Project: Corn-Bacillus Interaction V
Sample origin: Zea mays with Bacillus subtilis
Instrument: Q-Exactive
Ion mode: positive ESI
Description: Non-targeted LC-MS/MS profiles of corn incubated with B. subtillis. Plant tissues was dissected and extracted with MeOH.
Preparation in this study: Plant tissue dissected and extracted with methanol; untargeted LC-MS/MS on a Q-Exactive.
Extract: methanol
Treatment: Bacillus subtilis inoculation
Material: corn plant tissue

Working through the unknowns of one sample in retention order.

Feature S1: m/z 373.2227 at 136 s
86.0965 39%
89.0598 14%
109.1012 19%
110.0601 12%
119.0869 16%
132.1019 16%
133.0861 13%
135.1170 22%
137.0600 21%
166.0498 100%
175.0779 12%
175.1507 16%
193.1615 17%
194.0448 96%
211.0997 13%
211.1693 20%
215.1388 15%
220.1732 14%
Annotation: Reads as metal adduct ion. Estimated probability 0.77.

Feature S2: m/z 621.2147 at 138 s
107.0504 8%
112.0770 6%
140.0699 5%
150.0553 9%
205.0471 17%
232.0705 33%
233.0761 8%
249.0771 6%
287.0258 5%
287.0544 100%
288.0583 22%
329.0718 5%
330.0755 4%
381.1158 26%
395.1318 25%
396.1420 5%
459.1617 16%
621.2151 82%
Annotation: [M+Na]+ of C28H38O14; a weak lead is COc1cc(C=CCO)cc(OC)c1OC(CO)C(O)c1cc(OC)c(OC2OC(CO)C(O)C(O)C2O)c(OC)c1 or something close to it. Estimated probability 0.51.
Fragment ions: 621.2151 = C28H38NaO14+ (precursor); 459.1617 = C22H28NaO9+; 329.0718 = C10H17O12+; 287.0258 = C7H11O12+; 249.0771 = C13H13O5+; 232.0705 = C11H13NaO4+•; 205.0471 = C9H10NaO4+
Ranked candidates for C28H38O14 [M+Na]+: 7% COc1cc(C=CCO)cc(OC)c1OC(CO)C(O)c1cc(OC)c(OC2OC(CO)C(O)C(O)C2O)c(OC)c1; 5% COc1cc(C(O)C(COC2OC(CO)C(O)C(O)C2O)Oc2c(OC)cc(CC=CO)cc2OC)cc(OC)c1O; 88% not listed

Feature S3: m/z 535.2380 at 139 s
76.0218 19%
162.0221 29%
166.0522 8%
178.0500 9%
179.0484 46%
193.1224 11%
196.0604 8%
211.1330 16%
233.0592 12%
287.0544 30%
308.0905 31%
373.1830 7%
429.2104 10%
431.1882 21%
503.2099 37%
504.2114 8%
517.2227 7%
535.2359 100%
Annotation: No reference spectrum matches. Formula: undetermined. Mass differences fit CH4O to 503.2099, C6H10O5 to 373.1830, C12H20O10 to 211.1330.

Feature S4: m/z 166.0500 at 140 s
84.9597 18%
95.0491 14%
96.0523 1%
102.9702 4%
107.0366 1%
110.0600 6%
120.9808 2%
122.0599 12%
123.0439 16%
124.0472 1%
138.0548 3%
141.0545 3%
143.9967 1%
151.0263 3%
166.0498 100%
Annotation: Ion formula C8H8NO3+; adduct and structure open. May be an in-source fragment. Estimated probability 1.00.
Fragment ions: 166.0498 = C8H8NO3+ (precursor); 151.0263 = C7H5NO3+•; 138.0548 = C7H8NO2+ loss of CO; 123.0439 = C7H7O2+ loss of HNCO; 122.0599 = C7H8NO+ loss of CO2; 110.0600 = C6H8NO+ loss of C2O2; 95.0491 = C6H7O+ loss of C2HNO2

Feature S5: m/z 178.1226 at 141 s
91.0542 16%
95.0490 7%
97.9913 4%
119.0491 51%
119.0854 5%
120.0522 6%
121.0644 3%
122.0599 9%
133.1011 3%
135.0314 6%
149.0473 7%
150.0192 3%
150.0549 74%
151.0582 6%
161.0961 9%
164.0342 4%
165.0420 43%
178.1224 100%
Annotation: Likely formula C11H15NO ([M+H]+, ion C11H16NO+).

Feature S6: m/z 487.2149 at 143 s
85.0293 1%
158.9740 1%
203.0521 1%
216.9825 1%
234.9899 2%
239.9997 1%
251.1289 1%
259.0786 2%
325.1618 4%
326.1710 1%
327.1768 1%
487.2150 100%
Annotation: Likely formula C21H36O11 ([M+Na]+, ion C21H36NaO11+). Estimated probability 0.76.
Fragment ions: 487.2150 = C21H36NaO11+ (precursor); 327.1768 = C15H28NaO6+; 325.1618 = C15H26NaO6+; 259.0786 = C9H16NaO7+; 251.1289 = C14H19O4+; 216.9825 = C3H5O11+; 203.0521 = C6H12NaO6+; 85.0293 = C4H5O2+

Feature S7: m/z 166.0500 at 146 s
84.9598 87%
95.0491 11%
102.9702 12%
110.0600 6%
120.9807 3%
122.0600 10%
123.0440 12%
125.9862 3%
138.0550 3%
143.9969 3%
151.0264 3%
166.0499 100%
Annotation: Tentative composition C8H8NO3+. May be an in-source fragment.

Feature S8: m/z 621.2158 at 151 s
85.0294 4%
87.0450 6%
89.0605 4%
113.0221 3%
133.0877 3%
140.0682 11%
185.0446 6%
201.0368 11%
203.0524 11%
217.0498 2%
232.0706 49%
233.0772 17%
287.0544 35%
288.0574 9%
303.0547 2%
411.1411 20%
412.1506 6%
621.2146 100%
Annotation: Likely formula C28H38O14 ([M+Na]+, ion C28H38NaO14+). Estimated probability 0.94.
Fragment ions: 621.2146 = C28H38NaO14+ (precursor); 412.1506 = C21H25NaO7+•; 411.1411 = C21H24NaO7+; 233.0772 = C11H14NaO4+; 232.0706 = C11H13NaO4+•; 217.0498 = C12H9O4+; 203.0524 = C6H12NaO6+; 201.0368 = C6H10NaO6+; 185.0446 = C8H9O5+; 89.0605 = C4H9O2+; 87.0450 = C4H7O2+; 85.0294 = C4H5O2+
Ranked candidates for C28H38O14 [M+Na]+: 10% COc1cc(C(O)C(COC2OC(CO)C(O)C(O)C2O)Oc2c(OC)cc(CC=CO)cc2OC)cc(OC)c1O; 9% COc1cc(C(OC2OC(CO)C(O)C(O)C2O)C(CO)Oc2c(OC)cc(C=CCO)cc2OC)cc(OC)c1O; 4% COc1cc(C=CCO)cc(OC)c1OC(CO)C(O)c1cc(OC)c(OC2OC(CO)C(O)C(O)C2O)c(OC)c1; 77% not listed

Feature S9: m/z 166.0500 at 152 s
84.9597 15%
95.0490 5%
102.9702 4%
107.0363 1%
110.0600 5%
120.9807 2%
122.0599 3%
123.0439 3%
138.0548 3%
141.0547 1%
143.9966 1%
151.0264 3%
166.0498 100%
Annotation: Probably not a sample metabolite as such: calcium adduct ion, CaC2H12N3O3+. Estimated probability 0.59.

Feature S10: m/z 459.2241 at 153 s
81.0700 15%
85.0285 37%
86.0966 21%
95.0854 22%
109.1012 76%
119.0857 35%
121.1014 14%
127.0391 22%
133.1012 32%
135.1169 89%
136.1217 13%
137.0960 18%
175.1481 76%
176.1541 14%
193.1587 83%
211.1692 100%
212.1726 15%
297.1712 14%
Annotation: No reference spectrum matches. Ranked ion formulas (unconfirmed): C23H31N4O6+ (score 0.08, explains 90%). Mass differences fit C6H10O5 to 297.1712, C12H20O10 to 135.1169. Fragments with one fitting formula: 135.1169 C10H15+, 133.1012 C10H13+, 121.1014 C9H13+, 119.0857 C9H11+, 109.1012 C8H13+, 95.0854 C7H11+, 86.0966 C5H12N+, 85.0285 C4H5O2+, 81.0700 C6H9+. Possible markers: 86.0966 (leucine or isoleucine immonium).

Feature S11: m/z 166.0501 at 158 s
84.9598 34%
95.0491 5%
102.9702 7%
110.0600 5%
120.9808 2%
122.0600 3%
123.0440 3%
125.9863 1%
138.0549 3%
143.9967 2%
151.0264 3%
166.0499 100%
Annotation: Probably not a sample metabolite as such: calcium adduct ion, CaC2H12N3O3+. Estimated probability 0.59.

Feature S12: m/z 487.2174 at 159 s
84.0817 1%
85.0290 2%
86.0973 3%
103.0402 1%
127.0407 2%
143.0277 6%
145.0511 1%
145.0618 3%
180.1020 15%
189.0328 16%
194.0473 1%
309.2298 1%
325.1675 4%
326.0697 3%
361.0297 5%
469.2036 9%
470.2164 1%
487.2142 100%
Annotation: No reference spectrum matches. Formula: undetermined. Fragments with one fitting formula: 86.0973 C5H12N+, 85.0290 C4H5O2+, 84.0817 C5H10N+. Possible markers: 86.0973 (leucine or isoleucine immonium).

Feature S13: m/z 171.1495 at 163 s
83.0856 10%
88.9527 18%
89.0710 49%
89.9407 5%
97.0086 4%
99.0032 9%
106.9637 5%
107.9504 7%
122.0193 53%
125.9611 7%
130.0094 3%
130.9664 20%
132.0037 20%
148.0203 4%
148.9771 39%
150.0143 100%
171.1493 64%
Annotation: Tentative composition C9H19N2O+. The call may need more than this one scan. Some main peaks are unassigned, so the spectrum may be mixed.

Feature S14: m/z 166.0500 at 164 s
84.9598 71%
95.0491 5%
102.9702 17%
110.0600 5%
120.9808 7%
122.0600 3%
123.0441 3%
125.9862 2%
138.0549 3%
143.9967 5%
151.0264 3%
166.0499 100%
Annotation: Probably not a sample metabolite as such: calcium adduct ion, CaC2H12N3O3+. Estimated probability 0.59.

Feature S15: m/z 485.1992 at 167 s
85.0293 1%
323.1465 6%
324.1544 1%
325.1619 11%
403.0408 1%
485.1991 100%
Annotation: Likely formula C21H34O11 ([M+Na]+, ion C21H34NaO11+). Estimated probability 0.82.
Fragment ions: 485.1991 = C21H34NaO11+ (precursor); 325.1619 = C15H26NaO6+; 323.1465 = C15H24NaO6+; 85.0293 = C4H5O2+
